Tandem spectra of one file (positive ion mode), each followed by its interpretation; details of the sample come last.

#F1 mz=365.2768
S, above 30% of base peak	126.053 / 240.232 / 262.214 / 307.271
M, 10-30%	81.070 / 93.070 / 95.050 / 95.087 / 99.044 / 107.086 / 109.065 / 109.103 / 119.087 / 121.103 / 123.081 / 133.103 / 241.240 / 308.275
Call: Low-mass fragments fit 109.065 C7H9O+, 107.086 C8H11+, 99.044 C5H7O2+, 95.050 C6H7O+, 93.070 C7H9+, 81.070 C6H9+. It comes off at 4.3 min.

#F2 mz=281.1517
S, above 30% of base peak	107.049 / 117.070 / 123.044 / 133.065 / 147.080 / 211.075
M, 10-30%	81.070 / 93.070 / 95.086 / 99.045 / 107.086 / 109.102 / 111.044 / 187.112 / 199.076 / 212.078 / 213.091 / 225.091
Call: Low-mass fragments fit 123.044 C7H7O2+, 117.070 C9H9+, 111.044 C6H7O2+, 109.102 C8H13+, 107.086 C8H11+, 107.049 C7H7O+, 99.045 C5H7O2+, 95.086 C7H11+, 93.070 C7H9+, 81.070 C6H9+. It comes off at 4.3 min.

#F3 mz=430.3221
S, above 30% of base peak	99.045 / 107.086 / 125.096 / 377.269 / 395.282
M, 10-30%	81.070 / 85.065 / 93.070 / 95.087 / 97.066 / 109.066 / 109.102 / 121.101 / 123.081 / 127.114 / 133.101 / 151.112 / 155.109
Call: Low-mass fragments fit 151.112 C10H15O+, 133.101 C10H13+, 109.102 C8H13+, 107.086 C8H11+, 99.045 C5H7O2+, 93.070 C7H9+, 85.065 C5H9O+, 81.070 C6H9+. It comes off at 4.3 min.

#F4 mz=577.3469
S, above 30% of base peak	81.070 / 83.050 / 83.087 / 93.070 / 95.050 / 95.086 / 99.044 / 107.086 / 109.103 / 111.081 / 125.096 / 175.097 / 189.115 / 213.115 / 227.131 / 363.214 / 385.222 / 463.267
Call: Low-mass fragments fit 111.081 C7H11O+, 107.086 C8H11+, 99.044 C5H7O2+, 95.086 C7H11+, 95.050 C6H7O+, 93.070 C7H9+, 83.050 C5H7O+, 81.070 C6H9+. It comes off at 4.3 min.

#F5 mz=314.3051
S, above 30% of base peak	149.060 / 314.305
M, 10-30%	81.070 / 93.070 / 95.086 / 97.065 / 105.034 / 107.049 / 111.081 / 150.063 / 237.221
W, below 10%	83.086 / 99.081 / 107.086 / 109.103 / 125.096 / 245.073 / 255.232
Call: Tentative composition C19H40NO2+. It comes off at 4.3 min.

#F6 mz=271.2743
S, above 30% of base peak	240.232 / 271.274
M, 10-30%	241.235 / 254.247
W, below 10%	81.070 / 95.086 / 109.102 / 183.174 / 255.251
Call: Tentatively N-[3-(methylamino)propyl]dodecanamide, CCCCCCCCCCCC(=O)NCCCNC or a related isomer (C16H34N2O, [M+H]+). It comes off at 4.3 min.
Candidates for C16H34N2O [M+H]+, with the chance of each: N-[3-(methylamino)propyl]dodecanamide, CCCCCCCCCCCC(=O)NCCCNC: 65%; other: 35%
Peak formulas, by exact mass: m/z 271.274 precursor; m/z 254.247 C16H32NO+ loss of NH3; m/z 240.232 C15H30NO+ loss of CH5N

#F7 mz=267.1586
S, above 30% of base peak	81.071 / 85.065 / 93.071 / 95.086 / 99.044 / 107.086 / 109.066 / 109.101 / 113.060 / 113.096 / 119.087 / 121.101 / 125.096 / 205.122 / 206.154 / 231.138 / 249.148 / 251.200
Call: Tentative composition C15H23O4+. It comes off at 4.3 min.
Peak formulas, by exact mass: m/z 249.148 C15H21O3+ loss of H2O; m/z 231.138 C15H19O2+ loss of 2 H2O; m/z 205.122 C13H17O2+ loss of C2H6O2; m/z 113.096 C7H13O+; m/z 113.060 C6H9O2+; m/z 109.101 C8H13+; m/z 107.086 C8H11+; m/z 99.044 C5H7O2+; m/z 95.086 C7H11+; m/z 85.065 C5H9O+; m/z 81.071 C6H9+

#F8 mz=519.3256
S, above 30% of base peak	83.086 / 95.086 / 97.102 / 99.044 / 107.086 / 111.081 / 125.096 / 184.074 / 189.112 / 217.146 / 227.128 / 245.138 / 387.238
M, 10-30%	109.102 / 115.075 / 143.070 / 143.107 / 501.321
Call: Low-mass fragments fit 143.107 C8H15O2+, 115.075 C6H11O2+, 111.081 C7H11O+, 109.102 C8H13+, 107.086 C8H11+, 99.044 C5H7O2+, 97.102 C7H13+, 95.086 C7H11+, 83.086 C6H11+. It comes off at 4.4 min.

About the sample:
Organism listed for the study: Bike
Instrument: Q Exactive
Preparation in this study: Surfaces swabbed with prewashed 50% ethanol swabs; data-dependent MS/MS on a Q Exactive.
Study design: The design has no defined comparison groups, and sample sites are only known from plate positions.
Sample: material: swab of bike, helmet or lock surface; extract: 50% ethanol swab; setting: bike and helmet surfaces
Project: Wide MS Course Human Habitat Group 1
MassIVE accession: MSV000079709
